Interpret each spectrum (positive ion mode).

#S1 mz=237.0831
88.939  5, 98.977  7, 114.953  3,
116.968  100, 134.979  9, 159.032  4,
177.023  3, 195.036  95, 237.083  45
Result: Probably not a sample metabolite as such: calcium adduct ion, CaC8H21O3S+. Elutes at 212 s.

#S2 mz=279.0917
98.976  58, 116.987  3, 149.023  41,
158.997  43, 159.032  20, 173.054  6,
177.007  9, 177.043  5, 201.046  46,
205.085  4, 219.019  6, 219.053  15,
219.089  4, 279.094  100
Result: Ion formula C18H16OP+; adduct and structure open. Much of the strong signal is not assigned to this ion. Elutes at 213 s.

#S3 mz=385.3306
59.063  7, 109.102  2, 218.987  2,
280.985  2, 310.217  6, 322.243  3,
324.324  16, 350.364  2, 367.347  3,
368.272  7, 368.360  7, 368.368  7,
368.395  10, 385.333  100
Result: Best ion formula, uncertain: C23H45O4+. Another ion of the same compound would help confirm this. Elutes at 214 s.

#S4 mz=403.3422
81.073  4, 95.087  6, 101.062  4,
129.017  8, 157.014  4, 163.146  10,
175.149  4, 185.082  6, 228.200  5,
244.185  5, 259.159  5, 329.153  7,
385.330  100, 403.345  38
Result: C23H47O5+; most likely C23H46O5 as [M+H]+. No structure assigned. A better scan would help confirm this. Elutes at 214 s.
Structure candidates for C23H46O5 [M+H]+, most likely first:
- [3-hydroxy-2,2-bis(hydroxymethyl)propyl] octadecanoate, CCCCCCCCCCCCCCCCCC(=O)OCC(CO)(CO)CO 0.31
- [2-hydroxy-3-(2-hydroxyethoxy)propyl] octadecanoate, CCCCCCCCCCCCCCCCCC(=O)OCC(O)COCCO 0.06
- CC(CCC(C(=O)OCC(CO)(CO)CO)C(C)CC(C)(C)C)CC(C)(C)C 0.06
- CC(C)CCCCCCCCCCCCCCC(=O)OCC(CO)(CO)CO 0.04
- other 0.53
Assigned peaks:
- 95.087: C7H11+
- 175.149: C13H19+
- 385.330: C23H45O4+ loss of H2O
- 403.345: precursor

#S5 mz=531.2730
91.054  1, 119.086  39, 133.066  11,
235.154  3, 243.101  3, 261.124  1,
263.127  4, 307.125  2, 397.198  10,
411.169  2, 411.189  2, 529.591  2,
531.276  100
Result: Best ion formula, uncertain: C33H39O6+. Another ion of the same compound would help confirm this. Elutes at 219 s.
Assigned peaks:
- 119.086: C9H11+
- 133.066: C9H9O+
- 235.154: C11H23O5+
- 243.101: C15H15O3+
- 263.127: C15H19O4+
- 397.198: C31H25+
- 531.276: precursor

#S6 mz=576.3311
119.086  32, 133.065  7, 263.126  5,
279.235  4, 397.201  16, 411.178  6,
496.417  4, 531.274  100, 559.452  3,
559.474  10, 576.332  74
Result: Precursor loses C2H7N to 531.274. Small ions: 119.086 C9H11+. No confident formula. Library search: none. Elutes at 221 s.

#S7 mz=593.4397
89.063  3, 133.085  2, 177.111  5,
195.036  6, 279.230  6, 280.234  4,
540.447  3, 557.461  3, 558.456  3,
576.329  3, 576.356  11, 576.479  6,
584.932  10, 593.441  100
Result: Best ion formula, uncertain: C35H61O7+. Elutes at 222 s.

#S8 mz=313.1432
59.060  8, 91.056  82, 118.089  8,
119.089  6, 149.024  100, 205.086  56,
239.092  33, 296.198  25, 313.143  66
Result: Likely Benzyl butyl phthalate, CCCCOC(=O)c1ccccc1C(=O)OCc1ccccc1 or a close isomer (C19H20O4, [M+H]+). Elutes at 223 s.
Structure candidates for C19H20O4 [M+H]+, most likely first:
- Benzyl butyl phthalate, CCCCOC(=O)c1ccccc1C(=O)OCc1ccccc1 0.46
- other 0.54
Assigned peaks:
- 91.056: C7H7+
- 149.024: C8H5O3+
- 205.086: C12H13O3+
- 313.143: precursor

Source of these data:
Organism: Homo sapiens
Material: serum
Clinical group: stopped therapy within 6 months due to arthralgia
Time: baseline
Treatment: before aromatase inhibitor therapy
Method: positive mode
Dataset: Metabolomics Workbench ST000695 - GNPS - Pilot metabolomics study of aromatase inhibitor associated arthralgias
